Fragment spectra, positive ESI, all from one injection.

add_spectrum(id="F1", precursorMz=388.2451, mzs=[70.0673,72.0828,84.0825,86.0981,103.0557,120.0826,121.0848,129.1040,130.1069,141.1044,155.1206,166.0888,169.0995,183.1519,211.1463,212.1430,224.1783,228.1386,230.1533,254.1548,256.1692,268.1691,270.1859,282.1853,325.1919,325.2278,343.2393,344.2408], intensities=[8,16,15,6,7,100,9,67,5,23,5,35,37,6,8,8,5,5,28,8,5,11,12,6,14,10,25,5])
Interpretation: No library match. Ranked ion formulas (unconfirmed): C18H34N3O6+ (score 0.10, explains 100%). Fragments with one fitting formula: 86.0981 C5H12N+, 84.0825 C5H10N+, 72.0828 C4H10N+, 70.0673 C4H8N+. RT = 3.5 min

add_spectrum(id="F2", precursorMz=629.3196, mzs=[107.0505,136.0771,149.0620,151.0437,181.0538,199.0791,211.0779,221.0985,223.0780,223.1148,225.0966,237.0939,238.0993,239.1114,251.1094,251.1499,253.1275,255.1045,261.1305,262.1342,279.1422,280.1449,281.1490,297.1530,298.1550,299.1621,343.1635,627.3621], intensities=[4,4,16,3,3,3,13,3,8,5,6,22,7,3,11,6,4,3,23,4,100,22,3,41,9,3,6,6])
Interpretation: Best ion formula, uncertain: C38H45O8+. This scan alone may not settle the call. RT = 3.7 min.
Peaks: 261.1305 C19H17O+ | 251.1499 C11H23O6+ | 251.1094 C17H15O2+ | 237.0939 C16H13O2+ | 225.0966 C8H17O7+ | 223.1148 C16H15O+ | 223.0780 C15H11O2+ | 211.0779 C14H11O2+ | 149.0620 C9H9O2+

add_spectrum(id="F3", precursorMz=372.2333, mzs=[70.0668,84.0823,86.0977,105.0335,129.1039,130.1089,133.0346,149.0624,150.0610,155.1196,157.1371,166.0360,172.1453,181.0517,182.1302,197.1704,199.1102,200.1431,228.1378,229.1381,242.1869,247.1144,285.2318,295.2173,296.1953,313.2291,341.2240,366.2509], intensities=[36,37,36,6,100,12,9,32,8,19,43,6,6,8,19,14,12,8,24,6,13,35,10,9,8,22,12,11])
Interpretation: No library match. Formula: undetermined. Fragments with one fitting formula: 86.0977 C5H12N+, 84.0823 C5H10N+, 70.0668 C4H8N+. RT = 3.3 min

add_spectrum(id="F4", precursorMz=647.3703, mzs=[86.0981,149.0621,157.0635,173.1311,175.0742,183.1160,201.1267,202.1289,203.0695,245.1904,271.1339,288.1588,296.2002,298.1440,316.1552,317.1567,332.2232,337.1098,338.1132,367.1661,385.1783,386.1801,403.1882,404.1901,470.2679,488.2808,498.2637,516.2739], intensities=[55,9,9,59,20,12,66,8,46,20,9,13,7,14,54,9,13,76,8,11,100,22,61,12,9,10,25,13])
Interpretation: Tentatively CCC(C)C(NC(=O)C(CC(=O)O)NC(=O)C(N)CO)C(=O)NC(CO)C(=O)NC(CC(C)C)C(=O)NC(CC(C)C)C(=O)O or a related isomer (C28H50N6O11, [M+H]+). RT = 3.7 min.
Peaks: 403.1882 C16H27N4O8+ | 385.1783 C16H25N4O7+ | 367.1661 C16H23N4O6+ | 245.1904 C17H25O+ | 183.1160 C14H15+ | 173.1311 C8H17N2O2+ | 149.0621 C9H9O2+ | 86.0981 C5H12N+

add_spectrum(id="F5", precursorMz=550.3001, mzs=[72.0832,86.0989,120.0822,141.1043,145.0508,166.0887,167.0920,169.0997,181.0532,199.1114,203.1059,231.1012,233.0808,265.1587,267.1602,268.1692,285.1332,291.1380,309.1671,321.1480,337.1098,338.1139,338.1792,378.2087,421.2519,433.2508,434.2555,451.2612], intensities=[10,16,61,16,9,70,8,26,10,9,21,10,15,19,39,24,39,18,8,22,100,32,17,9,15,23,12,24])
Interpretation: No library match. Formula: undetermined. RT = 3.4 min

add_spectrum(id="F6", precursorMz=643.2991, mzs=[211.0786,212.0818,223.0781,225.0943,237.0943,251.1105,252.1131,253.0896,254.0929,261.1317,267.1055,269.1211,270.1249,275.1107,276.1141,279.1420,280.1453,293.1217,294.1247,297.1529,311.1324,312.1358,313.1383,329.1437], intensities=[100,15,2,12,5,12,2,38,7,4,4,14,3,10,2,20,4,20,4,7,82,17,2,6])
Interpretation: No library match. Ranked ion formulas (unconfirmed): C31H47O14+ (score 0.15, explains 100%). RT = 3.6 min

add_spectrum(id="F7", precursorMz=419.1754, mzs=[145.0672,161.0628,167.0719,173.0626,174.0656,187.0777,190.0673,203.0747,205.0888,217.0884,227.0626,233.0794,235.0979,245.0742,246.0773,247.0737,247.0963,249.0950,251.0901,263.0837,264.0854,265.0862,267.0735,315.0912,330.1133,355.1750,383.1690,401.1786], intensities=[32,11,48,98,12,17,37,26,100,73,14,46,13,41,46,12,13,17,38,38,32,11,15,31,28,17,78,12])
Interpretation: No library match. Ranked ion formulas (unconfirmed): C20H27N4O4S+ (score 0.12, explains 100%). RT = 3.5 min

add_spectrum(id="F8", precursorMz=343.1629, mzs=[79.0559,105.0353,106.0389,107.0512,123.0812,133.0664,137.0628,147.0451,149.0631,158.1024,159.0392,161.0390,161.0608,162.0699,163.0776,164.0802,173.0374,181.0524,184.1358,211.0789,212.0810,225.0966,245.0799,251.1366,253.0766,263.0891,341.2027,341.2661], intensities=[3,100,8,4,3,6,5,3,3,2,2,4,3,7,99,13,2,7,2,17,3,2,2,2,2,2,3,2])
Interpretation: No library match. Ranked ion formulas (unconfirmed): C14H23N4O6+ (score 0.09, explains 88%). RT = 3.7 min

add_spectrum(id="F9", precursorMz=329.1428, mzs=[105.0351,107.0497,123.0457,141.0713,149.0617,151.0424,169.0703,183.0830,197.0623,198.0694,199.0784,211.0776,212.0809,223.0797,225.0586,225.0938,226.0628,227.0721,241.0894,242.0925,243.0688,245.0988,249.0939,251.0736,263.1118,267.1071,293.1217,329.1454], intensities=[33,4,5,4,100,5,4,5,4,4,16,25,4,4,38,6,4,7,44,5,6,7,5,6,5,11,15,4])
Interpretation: C19H21O5+; most likely C19H20O5 as [M+H]+. No structure assigned. This scan alone may not settle the call. RT = 3.5 min.
Peaks: 293.1217 C19H17O3+ | 251.0736 C16H11O3+ | 249.0939 C17H13O2+ | 245.0988 C18H13O+ | 243.0688 C14H11O4+ | 241.0894 C15H13O3+ | 227.0721 C14H11O3+ | 225.0938 C15H13O2+ | 211.0776 C14H11O2+ | 199.0784 C13H11O2+ | 183.0830 C13H11O+ | 149.0617 C9H9O2+ | 123.0457 C7H7O2+ | 107.0497 C7H7O+ | 105.0351 C7H5O+
Candidates for C19H20O5 [M+H]+, with the chance of each: O=C1CCc2ccc(O)c(c2)-c2cc(ccc2O)CC(O)C(O)C1 (9%) | Casuarinondiol, O=C1CCC(O)Cc2ccc(O)c(c2)-c2cc(ccc2O)CC1O (6%) | O=C1CCc2ccc(O)c(c2)-c2cc(ccc2O)CC(O)CC1O (5%) | something else (80%)

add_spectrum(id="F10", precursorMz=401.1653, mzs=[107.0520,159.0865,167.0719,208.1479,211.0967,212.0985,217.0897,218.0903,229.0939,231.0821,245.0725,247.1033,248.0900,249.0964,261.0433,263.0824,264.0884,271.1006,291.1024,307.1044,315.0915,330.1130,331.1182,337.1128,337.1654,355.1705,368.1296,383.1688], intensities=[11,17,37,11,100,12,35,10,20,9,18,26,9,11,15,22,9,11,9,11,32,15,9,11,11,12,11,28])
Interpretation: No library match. Ranked ion formulas (unconfirmed): C20H25N4O3S+ (score 0.18, explains 94%). RT = 3.5 min

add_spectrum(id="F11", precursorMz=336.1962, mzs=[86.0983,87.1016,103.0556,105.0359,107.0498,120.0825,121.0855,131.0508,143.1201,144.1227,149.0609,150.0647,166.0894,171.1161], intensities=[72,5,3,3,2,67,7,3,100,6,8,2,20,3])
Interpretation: Tentatively Gly-Leu-Phe, CC(C)CC(NC(=O)CN)C(=O)NC(Cc1ccccc1)C(=O)O or a related isomer (C17H25N3O4, [M+H]+). RT = 3.4 min.
Peaks: 149.0609 C9H9O2+ | 143.1201 C7H15N2O+ | 120.0825 C8H10N+ | 86.0983 C5H12N+
Candidates for C17H25N3O4 [M+H]+, with the chance of each: Gly-Ile-Phe, CCC(C)C(NC(=O)CN)C(=O)NC(Cc1ccccc1)C(=O)O (22%) | Gly-Leu-Phe, CC(C)CC(NC(=O)CN)C(=O)NC(Cc1ccccc1)C(=O)O (19%) | something else (59%)

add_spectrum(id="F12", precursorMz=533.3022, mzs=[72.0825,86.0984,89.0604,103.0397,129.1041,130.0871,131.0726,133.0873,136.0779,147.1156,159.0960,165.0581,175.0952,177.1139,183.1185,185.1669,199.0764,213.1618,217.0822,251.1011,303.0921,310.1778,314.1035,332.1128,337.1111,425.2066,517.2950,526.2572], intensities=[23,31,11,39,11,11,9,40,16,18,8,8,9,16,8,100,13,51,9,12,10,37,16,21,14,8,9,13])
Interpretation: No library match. Formula: undetermined. Fragments with one fitting formula: 89.0604 C4H9O2+, 86.0984 C5H12N+, 72.0825 C4H10N+. RT = 3.2 min

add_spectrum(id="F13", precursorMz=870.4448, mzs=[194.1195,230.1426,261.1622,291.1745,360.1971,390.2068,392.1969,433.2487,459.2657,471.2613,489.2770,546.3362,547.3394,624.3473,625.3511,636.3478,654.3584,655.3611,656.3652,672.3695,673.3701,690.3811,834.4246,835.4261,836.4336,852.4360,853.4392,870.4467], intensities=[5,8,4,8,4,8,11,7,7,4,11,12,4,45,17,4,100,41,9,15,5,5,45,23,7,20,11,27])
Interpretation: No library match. Formula: undetermined. Losses from the precursor: H2O to 852.4360, 2 H2O to 834.4246, C12H20O10 to 546.3362. RT = 3.5 min

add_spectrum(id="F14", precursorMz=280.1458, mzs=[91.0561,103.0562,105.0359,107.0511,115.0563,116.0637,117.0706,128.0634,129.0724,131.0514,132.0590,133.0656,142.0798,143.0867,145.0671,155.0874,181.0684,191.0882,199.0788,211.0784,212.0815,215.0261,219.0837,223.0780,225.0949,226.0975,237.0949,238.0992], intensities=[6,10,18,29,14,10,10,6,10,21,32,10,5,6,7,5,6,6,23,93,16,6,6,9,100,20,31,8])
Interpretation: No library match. Ranked ion formulas (unconfirmed): C16H23ClNO+ (score 0.15, explains 87%). RT = 3.8 min

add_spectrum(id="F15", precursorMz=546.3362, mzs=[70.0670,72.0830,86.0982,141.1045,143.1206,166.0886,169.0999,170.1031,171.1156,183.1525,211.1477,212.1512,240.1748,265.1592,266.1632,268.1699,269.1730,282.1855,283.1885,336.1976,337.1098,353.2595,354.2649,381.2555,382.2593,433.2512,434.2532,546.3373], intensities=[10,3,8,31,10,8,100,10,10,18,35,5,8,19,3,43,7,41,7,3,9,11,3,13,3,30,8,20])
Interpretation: Tentatively CCC(C)C(N)C(=O)N1CCCC1C(=O)NC(C)C(=O)NC(C(=O)NC(Cc1ccccc1)C(=O)O)C(C)C or a related isomer (C28H43N5O6, [M+H]+). Likely class: Polypeptides. RT = 3.7 min.
Peaks: 546.3373 C28H44N5O6+ (precursor) | 265.1592 C19H21O+ | 240.1748 C17H22N+ | 211.1477 C16H19+ | 171.1156 C8H15N2O2+ | 169.0999 C8H13N2O2+ | 166.0886 C9H12NO2+ | 141.1045 C7H13N2O+ | 86.0982 C5H12N+ | 70.0670 C4H8N+
Candidates for C28H43N5O6 [M+H]+, with the chance of each: CCC(C)C(N)C(=O)N1CCCC1C(=O)NC(C)C(=O)NC(C(=O)NC(Cc1ccccc1)C(=O)O)C(C)C (41%) | CC(C)CC(N)C(=O)N1CCCC1C(=O)NC(C)C(=O)NC(C(=O)NC(Cc1ccccc1)C(=O)O)C(C)C (in silico) (4%) | something else (55%)

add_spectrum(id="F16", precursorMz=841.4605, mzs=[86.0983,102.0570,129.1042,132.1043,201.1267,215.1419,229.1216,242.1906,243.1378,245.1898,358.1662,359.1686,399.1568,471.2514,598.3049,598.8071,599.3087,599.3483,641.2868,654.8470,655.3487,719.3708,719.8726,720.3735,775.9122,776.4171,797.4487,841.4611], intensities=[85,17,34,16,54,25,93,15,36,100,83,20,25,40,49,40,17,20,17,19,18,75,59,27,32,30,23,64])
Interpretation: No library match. Formula: undetermined. Fragments with one fitting formula: 132.1043 C6H14NO2+, 102.0570 C4H8NO2+, 86.0983 C5H12N+. RT = 3.8 min

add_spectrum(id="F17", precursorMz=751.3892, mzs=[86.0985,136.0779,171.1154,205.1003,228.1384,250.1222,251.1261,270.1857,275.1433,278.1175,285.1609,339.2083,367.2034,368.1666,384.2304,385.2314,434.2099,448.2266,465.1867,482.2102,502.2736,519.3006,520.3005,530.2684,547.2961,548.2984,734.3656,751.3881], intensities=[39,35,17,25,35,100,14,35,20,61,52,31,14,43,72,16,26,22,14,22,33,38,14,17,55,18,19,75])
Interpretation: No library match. Formula: undetermined. Losses from the precursor: NH3 to 734.3656. Fragments with one fitting formula: 86.0985 C5H12N+. RT = 3.7 min

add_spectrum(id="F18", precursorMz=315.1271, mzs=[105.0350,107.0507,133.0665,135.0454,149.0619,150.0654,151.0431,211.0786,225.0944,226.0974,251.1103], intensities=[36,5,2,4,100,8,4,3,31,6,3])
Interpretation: [M+H]+ of C18H18O5; probably Diethylene glycol dibenzoate, O=C(OCCOCCOC(=O)c1ccccc1)c1ccccc1 or a near isomer. RT = 3.3 min.
Peaks: 225.0944 C15H13O2+ | 149.0619 C9H9O2+ | 107.0507 C7H7O+ | 105.0350 C7H5O+
Candidates for C18H18O5 [M+H]+, with the chance of each: Diethylene glycol dibenzoate, O=C(OCCOCCOC(=O)c1ccccc1)c1ccccc1 (47%) | something else (53%)

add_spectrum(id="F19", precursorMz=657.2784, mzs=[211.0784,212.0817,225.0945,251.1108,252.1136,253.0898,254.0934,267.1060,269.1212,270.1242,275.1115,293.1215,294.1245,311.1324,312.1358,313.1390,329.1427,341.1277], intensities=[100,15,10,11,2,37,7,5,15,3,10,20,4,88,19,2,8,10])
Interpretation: Best ion formula, uncertain: C38H41O10+. Likely class: Diarylheptanoids. RT = 3.6 min.
Peaks: 341.1277 C16H21O8+ | 275.1115 C12H19O7+ | 253.0898 C16H13O3+ | 251.1108 C17H15O2+ | 225.0945 C15H13O2+ | 211.0784 C14H11O2+

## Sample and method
Organism or sample type: Homo sapiens
Acquired on: maXis
Preparation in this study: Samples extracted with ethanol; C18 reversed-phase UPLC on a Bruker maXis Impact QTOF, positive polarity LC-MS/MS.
Clinical group: healthy late preterm infant
Material: oral cavity swab
Method: C18 RP-UPLC maXis Impact positive mode
